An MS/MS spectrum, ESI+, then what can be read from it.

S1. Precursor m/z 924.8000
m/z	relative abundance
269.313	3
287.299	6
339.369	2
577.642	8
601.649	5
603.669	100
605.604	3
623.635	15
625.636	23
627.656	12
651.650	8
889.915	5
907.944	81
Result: Composition C59H106NO6+; not identified further. Class: Glycerolipids. This scan alone may not settle the call. Estimated probability 0.98. Retention time: 27.7 min.
Peak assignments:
m/z 623.635 C41H83O3+

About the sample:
Instrument: LTQ Velos ETD
Sample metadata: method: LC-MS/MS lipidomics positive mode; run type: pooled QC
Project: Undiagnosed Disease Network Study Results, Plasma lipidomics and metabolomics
